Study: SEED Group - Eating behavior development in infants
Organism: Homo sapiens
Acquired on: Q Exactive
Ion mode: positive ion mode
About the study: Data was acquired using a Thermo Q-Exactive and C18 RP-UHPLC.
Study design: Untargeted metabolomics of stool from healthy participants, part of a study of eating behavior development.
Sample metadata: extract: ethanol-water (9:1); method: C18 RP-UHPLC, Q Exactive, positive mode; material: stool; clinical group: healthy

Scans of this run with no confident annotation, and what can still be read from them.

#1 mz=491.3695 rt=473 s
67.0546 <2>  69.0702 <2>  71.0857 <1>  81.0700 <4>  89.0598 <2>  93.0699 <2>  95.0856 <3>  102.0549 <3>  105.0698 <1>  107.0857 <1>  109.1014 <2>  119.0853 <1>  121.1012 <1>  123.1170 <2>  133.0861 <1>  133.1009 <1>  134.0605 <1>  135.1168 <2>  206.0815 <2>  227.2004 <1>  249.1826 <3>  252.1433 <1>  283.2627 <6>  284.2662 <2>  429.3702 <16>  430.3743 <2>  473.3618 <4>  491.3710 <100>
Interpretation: Fragments with one fitting formula: 135.1168 C10H15+, 123.1170 C9H15+, 119.0853 C9H11+, 109.1014 C8H13+, 107.0857 C8H11+, 105.0698 C8H9+, 102.0549 C4H8NO2+, 95.0856 C7H11+, 93.0699 C7H9+, 89.0598 C4H9O2+, 81.0700 C6H9+, 71.0857 C5H11+, 69.0702 C5H9+, 67.0546 C5H7+.

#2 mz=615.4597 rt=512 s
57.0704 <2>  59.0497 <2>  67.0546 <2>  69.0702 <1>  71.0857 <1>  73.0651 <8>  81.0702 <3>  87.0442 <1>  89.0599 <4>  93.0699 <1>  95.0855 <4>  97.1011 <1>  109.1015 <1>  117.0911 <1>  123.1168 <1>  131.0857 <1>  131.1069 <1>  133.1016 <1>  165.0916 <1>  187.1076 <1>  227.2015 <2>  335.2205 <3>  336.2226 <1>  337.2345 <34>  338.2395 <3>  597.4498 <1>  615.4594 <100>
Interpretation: Fragments with one fitting formula: 95.0855 C7H11+, 89.0599 C4H9O2+, 81.0702 C6H9+, 73.0651 C4H9O+, 67.0546 C5H7+, 59.0497 C3H7O+. Candidate ion formulas, none certain: C33H63N2O8+ 0.15.

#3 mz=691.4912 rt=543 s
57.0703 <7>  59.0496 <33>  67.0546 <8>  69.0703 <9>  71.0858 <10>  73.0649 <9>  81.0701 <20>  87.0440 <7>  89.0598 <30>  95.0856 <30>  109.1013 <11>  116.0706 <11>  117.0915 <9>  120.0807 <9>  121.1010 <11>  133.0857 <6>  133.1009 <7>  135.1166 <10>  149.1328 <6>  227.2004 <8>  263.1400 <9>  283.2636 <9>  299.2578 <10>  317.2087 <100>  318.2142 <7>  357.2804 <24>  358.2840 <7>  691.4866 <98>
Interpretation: Fragments with one fitting formula: 149.1328 C11H17+, 135.1166 C10H15+, 120.0807 C8H10N+, 117.0915 C6H13O2+, 116.0706 C5H10NO2+, 109.1013 C8H13+, 95.0856 C7H11+, 89.0598 C4H9O2+, 87.0440 C4H7O2+, 81.0701 C6H9+, 73.0649 C4H9O+, 71.0858 C5H11+, 69.0703 C5H9+, 67.0546 C5H7+, 59.0496 C3H7O+, 57.0703 C4H9+.

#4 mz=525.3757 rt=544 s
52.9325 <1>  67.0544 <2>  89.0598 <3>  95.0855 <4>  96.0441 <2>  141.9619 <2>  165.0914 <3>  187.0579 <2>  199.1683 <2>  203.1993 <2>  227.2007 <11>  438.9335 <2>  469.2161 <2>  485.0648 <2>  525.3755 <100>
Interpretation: Fragments with one fitting formula: 95.0855 C7H11+, 89.0598 C4H9O2+, 67.0544 C5H7+.

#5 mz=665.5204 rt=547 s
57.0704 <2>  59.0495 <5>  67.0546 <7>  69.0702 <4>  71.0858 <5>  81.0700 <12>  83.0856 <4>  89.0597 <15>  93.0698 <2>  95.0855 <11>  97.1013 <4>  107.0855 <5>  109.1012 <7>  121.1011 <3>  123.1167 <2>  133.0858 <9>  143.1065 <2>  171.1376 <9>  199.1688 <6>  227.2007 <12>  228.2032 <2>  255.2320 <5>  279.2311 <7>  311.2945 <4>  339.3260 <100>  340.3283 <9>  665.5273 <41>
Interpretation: Ion formula probably C36H73O10+. (p = 0.89).
Fragment ions: m/z 59.0495 C3H7O+; m/z 67.0546 C5H7+; m/z 69.0702 C5H9+; m/z 71.0858 C5H11+; m/z 81.0700 C6H9+; m/z 83.0856 C6H11+; m/z 95.0855 C7H11+; m/z 97.1013 C7H13+; m/z 107.0855 C8H11+; m/z 109.1012 C8H13+; m/z 171.1376 C10H19O2+; m/z 199.1688 C12H23O2+; m/z 227.2007 C14H27O2+; m/z 255.2320 C16H31O2+; m/z 279.2311 C18H31O2+; m/z 311.2945 C20H39O2+; m/z 339.3260 C22H43O2+; m/z 665.5273 precursor

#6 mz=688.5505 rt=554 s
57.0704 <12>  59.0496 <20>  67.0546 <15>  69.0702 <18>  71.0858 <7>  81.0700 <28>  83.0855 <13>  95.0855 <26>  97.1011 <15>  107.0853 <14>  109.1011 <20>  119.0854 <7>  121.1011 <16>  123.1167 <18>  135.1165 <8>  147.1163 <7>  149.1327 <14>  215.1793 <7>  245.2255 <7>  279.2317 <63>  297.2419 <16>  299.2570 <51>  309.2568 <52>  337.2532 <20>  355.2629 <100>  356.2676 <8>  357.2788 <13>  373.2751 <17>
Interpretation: [M+NH4]+ of C42H70O6; a weak lead is cholic acid-C18:2, CCCCCC=CCC=CCCCCCCCC(=O)OC1CCC2(C)C(C1)CC(O)C1C2CC(O)C2(C)C(C(C)CCC(=O)O)CCC12 or something close to it. A better scan would help confirm this. (p = 0.63).
Fragment ions: m/z 57.0704 C4H9+; m/z 59.0496 C3H7O+; m/z 67.0546 C5H7+; m/z 69.0702 C5H9+; m/z 71.0858 C5H11+; m/z 81.0700 C6H9+; m/z 83.0855 C6H11+; m/z 95.0855 C7H11+; m/z 97.1011 C7H13+; m/z 107.0853 C8H11+; m/z 109.1011 C8H13+; m/z 119.0854 C9H11+; m/z 123.1167 C9H15+; m/z 135.1165 C10H15+; m/z 147.1163 C11H15+; m/z 149.1327 C11H17+; m/z 215.1793 C16H23+; m/z 245.2255 C18H29+; m/z 279.2317 C18H31O2+; m/z 297.2419 C18H33O3+; m/z 299.2570 C18H35O3+; m/z 309.2568 C23H33+; m/z 337.2532 C24H33O+; m/z 355.2629 C24H35O2+; m/z 357.2788 C24H37O2+; m/z 373.2751 C24H37O3+
Possible structures for C42H70O6 [M+NH4]+ (probability): cholic acid-C18:2, CCCCCC=CCC=CCCCCCCCC(=O)OC1CCC2(C)C(C1)CC(O)C1C2CC(O)C2(C)C(C(C)CCC(=O)O)CCC12 (63%); none of these (37%)

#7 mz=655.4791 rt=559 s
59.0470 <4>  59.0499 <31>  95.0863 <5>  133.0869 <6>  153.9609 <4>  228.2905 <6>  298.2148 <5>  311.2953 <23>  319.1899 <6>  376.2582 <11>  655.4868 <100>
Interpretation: Fragments with one fitting formula: 95.0863 C7H11+, 59.0499 C3H7O+.

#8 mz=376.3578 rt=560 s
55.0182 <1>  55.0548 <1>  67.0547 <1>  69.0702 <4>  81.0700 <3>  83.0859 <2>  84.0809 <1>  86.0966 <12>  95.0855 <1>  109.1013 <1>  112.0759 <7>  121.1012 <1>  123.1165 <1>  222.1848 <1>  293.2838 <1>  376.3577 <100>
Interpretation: Tentatively the lipid FA 20:2 amide of piperidine (C25H45NO, [M+H]+). (p = 0.63).
Fragment ions: m/z 55.0182 C3H3O+; m/z 55.0548 C4H7+; m/z 67.0547 C5H7+; m/z 69.0702 C5H9+; m/z 81.0700 C6H9+; m/z 83.0859 C6H11+; m/z 84.0809 C5H10N+; m/z 86.0966 C5H12N+; m/z 95.0855 C7H11+; m/z 109.1013 C8H13+; m/z 112.0759 C6H10NO+; m/z 123.1165 C9H15+; m/z 222.1848 C14H24NO+ (C11H22 lost); m/z 293.2838 C20H37O+ (C5H9N lost); m/z 376.3577 precursor
